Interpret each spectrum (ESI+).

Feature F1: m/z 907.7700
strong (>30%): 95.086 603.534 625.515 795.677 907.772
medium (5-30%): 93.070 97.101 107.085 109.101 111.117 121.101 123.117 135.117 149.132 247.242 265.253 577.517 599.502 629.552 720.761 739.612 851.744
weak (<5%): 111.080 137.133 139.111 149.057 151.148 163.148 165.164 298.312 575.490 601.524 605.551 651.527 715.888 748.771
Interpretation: Ion formula probably C57H104NaO6+. Retention time: 4296 s.
Fragment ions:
m/z 93.070 C7H9+
m/z 95.086 C7H11+
m/z 97.101 C7H13+
m/z 107.085 C8H11+
m/z 109.101 C8H13+
m/z 111.117 C8H15+
m/z 121.101 C9H13+
m/z 123.117 C9H15+
m/z 135.117 C10H15+
m/z 137.133 C10H17+
m/z 149.132 C11H17+
m/z 151.148 C11H19+
m/z 163.148 C12H19+
m/z 165.164 C12H21+
m/z 247.242 C18H31+
m/z 265.253 C18H33O+
m/z 907.772 precursor

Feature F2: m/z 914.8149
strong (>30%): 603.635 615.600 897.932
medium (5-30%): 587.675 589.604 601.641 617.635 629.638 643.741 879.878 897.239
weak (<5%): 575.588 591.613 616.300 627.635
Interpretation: Ion formula probably C58H108NO6+. Retention time: 4278 s.

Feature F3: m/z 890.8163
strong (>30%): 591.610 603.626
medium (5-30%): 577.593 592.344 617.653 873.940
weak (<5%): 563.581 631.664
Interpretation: Ion formula probably C56H108NO6+. Retention time: 4302 s.
Fragment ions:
m/z 577.593 C39H77O2+
m/z 591.610 C40H79O2+

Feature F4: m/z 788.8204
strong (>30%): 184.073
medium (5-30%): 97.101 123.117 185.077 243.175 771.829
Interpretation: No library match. No confident formula. Small ions: 123.117 C9H15+, 97.101 C7H13+. Retention time: 4274 s.

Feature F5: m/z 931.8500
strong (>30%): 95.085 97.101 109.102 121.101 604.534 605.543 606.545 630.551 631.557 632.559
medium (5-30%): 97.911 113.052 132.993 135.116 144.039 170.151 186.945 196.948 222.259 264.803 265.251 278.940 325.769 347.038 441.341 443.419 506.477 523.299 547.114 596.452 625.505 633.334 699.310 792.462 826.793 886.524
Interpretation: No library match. No confident formula. Small ions: 121.101 C9H13+, 109.102 C8H13+, 97.101 C7H13+, 95.085 C7H11+. Retention time: 4294 s.

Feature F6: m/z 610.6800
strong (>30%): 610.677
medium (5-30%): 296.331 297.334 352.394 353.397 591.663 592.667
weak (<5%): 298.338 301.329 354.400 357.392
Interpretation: Reads as inorganic or metal-containing ion. A better scan would help confirm this. Estimated probability 0.67. Retention time: 4282 s.

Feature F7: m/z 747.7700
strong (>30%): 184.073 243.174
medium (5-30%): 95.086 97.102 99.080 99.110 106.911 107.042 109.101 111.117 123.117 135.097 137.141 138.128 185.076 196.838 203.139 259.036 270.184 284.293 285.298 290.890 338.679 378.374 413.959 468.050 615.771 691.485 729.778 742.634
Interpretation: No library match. No confident formula. Small ions: 138.128 C9H16N+, 123.117 C9H15+, 111.117 C8H15+, 109.101 C8H13+, 97.102 C7H13+, 95.086 C7H11+. Retention time: 4271 s.

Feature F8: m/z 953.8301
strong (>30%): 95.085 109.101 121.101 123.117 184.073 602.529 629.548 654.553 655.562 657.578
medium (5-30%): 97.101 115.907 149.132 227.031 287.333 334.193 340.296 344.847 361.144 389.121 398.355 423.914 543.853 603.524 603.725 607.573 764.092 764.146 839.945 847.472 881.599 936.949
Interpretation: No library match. No confident formula. Small ions: 123.117 C9H15+, 121.101 C9H13+, 109.101 C8H13+, 97.101 C7H13+, 95.085 C7H11+. Retention time: 4272 s.

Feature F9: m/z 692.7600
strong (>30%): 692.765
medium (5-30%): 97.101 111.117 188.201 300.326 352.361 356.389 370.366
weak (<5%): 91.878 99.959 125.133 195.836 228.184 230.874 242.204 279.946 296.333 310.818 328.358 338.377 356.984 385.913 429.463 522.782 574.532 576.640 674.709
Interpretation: Reads as inorganic or metal-containing ion. A better scan would help confirm this. Estimated probability 0.77. Retention time: 4281 s.

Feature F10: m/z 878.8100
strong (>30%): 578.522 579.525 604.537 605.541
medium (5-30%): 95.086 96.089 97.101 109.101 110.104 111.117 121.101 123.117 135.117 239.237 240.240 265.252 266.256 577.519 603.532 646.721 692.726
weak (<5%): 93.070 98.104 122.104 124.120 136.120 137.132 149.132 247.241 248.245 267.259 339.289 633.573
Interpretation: Ion formula probably C55H106NO6+. The selected precursor is its M+2 isotope peak. Estimated probability 0.61. Retention time: 4282 s.

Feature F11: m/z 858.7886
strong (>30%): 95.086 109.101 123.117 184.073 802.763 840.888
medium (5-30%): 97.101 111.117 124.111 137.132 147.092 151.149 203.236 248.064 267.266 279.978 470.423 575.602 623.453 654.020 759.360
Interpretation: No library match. No confident formula. Small ions: 151.149 C11H19+, 137.132 C10H17+, 123.117 C9H15+, 111.117 C8H15+, 109.101 C8H13+, 97.101 C7H13+, 95.086 C7H11+. Retention time: 4302 s.

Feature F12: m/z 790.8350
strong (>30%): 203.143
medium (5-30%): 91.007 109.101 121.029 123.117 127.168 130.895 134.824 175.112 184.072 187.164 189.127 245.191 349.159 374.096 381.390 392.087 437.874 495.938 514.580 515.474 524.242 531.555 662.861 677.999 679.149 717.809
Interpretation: Ion formula probably C53H108NO2+. Retention time: 4305 s.

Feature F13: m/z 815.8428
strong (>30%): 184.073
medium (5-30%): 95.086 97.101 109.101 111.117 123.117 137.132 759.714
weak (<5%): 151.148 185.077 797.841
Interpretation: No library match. No confident formula. Small ions: 137.132 C10H17+, 123.117 C9H15+, 111.117 C8H15+, 109.101 C8H13+, 97.101 C7H13+, 95.086 C7H11+. Retention time: 4275 s.

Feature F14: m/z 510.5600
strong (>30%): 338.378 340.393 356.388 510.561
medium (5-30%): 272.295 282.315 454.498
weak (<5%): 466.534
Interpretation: C34H72NO+; most likely C34H72NO as [M]+. No structure assigned. Estimated probability 0.75. Retention time: 4290 s.
Possible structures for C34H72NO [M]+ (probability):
CCCCCCCCCCCCCCCCC[N+](CCO)(CCCC)CCCCCCCCCCC (in silico): 0.14
none of these: 0.86
Fragment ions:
m/z 272.295 C17H38NO+
m/z 282.315 C19H40N+
m/z 338.378 C23H48N+ loss of C11H24O
m/z 340.393 C23H50N+ loss of C11H22O
m/z 356.388 C23H50NO+ loss of C11H22
m/z 454.498 C30H64NO+ loss of C4H8
m/z 510.561 precursor

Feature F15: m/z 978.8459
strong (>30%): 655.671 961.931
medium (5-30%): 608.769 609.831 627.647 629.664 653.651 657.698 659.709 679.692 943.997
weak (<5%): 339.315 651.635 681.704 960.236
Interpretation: Ion formula probably C63H112NO6+. Retention time: 4296 s.

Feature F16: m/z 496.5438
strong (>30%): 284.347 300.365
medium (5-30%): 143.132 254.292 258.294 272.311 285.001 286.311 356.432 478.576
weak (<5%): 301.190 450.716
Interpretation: Ion formula C33H70NO+; adduct and structure open. A better scan would help confirm this. Much of the strong signal is not assigned to this ion. Retention time: 4275 s.

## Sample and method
Source: Homo sapiens
Acquired on: LTQ Orbitrap Velos
Preparation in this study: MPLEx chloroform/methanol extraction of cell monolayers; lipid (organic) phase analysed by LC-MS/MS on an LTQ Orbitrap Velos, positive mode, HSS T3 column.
Material: primary human airway epithelial cells
Method: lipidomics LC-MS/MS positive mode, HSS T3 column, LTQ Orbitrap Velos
Treatment: mock infection
Time: 36 h
Data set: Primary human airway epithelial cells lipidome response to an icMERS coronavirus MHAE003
